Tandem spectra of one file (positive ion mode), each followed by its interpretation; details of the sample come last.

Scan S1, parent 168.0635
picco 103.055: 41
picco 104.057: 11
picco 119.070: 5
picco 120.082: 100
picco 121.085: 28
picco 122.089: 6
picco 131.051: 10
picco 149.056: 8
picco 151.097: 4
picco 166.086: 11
Formula candidates: C8H10NO3+ (40% of fragment height). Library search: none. tR 41 s.

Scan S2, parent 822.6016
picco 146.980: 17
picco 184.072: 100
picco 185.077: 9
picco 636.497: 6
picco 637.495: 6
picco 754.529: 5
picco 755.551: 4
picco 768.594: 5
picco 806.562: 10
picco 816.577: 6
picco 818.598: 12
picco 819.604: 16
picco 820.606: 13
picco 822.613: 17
Ion C47H85NO8P+, likely [M+H]+ of C47H84NO8P; structure open. Likely class: Glycerophospholipids. tR 635 s.
Peak formulas, by exact mass: 636.497 C34H71NO7P+; 637.495 C38H70O5P+; 755.551 C43H80O8P+ loss of C4H5N; 768.594 C44H83NO7P+ loss of C3H2O; 806.562 C46H81NO8P+ loss of CH4

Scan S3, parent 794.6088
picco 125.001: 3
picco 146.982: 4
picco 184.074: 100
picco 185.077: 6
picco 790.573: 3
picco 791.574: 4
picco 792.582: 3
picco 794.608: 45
Ion C46H85NO7P+, likely [M+H]+ of C46H84NO7P; structure open. tR 673 s.

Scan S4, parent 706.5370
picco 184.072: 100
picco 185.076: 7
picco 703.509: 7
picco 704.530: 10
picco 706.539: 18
Probably PC 30:0, C38H76NO8P, as [M+H]+. tR 681 s.

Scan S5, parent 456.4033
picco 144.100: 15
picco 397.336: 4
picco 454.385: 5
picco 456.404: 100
Ion formula probably C27H54NO4+. Likely class: Fatty Acyls. tR 605 s.
Peak formulas, by exact mass: 144.100 C7H14NO2+; 456.404 precursor

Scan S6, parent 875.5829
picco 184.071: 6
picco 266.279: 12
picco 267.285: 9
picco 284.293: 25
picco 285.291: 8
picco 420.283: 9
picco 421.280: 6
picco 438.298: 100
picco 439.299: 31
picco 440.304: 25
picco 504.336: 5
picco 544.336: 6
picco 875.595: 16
A weak lead: LPE O-16:1, C21H44NO6P, [2M+H]+. This ion alone may not settle the call. tR 475 s.
Peak formulas, by exact mass: 284.293 C18H38NO+; 285.291 C17H37N2O+; 875.595 precursor

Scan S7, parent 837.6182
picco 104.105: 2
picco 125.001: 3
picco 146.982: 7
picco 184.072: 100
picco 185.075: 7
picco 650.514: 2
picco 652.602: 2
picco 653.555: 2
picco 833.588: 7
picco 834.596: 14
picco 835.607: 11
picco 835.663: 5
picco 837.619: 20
Ion formula probably C47H86N2O8P+. This ion alone may not settle the call. tR 675 s.

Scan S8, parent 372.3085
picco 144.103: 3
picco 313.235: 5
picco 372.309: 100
Ion formula C21H42NO4+; adduct and structure open. A better scan would help confirm this. tR 451 s.
Peak formulas, by exact mass: 144.103 C7H14NO2+; 313.235 C18H33O4+ loss of C3H9N; 372.309 precursor

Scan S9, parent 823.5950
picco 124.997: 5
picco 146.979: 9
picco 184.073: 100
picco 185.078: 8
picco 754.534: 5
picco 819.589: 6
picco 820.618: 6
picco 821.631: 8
Ion formula probably C46H84N2O8P+. This ion alone may not settle the call. tR 633 s.
Peak formulas, by exact mass: 754.534 C42H77NO8P+ loss of C4H7N

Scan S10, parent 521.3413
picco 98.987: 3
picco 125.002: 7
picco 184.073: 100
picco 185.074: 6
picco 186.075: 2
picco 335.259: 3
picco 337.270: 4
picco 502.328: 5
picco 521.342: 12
Probably LPC 18:2, C26H50NO7P, as [M+H]+. What was isolated is the M+1 isotope of that ion. tR 442 s.

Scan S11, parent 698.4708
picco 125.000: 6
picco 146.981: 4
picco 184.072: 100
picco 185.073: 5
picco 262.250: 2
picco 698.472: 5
A weak lead: PC 30:4, C38H68NO8P, [M+H]+. tR 685 s.

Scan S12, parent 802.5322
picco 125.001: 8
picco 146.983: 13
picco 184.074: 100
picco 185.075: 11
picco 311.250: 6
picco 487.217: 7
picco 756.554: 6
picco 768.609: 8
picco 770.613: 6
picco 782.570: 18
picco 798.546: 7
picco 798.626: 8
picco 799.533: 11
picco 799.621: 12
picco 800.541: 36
Ion formula probably C46H77NO8P+. tR 703 s.

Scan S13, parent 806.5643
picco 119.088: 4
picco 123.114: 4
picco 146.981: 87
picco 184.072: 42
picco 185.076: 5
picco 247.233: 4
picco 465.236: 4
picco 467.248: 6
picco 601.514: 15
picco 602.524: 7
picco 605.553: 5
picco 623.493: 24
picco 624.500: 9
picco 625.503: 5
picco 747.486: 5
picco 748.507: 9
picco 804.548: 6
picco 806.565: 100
Ion formula C46H81NO8P+; adduct and structure open. Likely class: Glycerophospholipids. A better scan would help confirm this. tR 580 s.
Peak formulas, by exact mass: 605.553 C39H73O4+; 806.565 precursor

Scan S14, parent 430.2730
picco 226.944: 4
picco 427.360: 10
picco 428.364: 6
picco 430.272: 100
Ion formula C24H41NNaO2S+; adduct and structure open. This ion alone may not settle the call. tR 510 s.

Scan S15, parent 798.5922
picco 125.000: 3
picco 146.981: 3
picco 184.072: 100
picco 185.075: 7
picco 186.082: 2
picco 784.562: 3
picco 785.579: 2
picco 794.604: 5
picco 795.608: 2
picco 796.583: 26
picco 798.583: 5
Ion formula probably C45H85NO8P+. tR 621 s.

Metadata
Source: Homo sapiens
Acquired on: maXis
Run details: material: lung tissue; extract: ethyl acetate:methanol:water 2:2:1; clinical group: cystic fibrosis
Study: Cystic Fibrosis Human lung tissue
Keywords: cystic fibrosis, human tissue, lung
Repository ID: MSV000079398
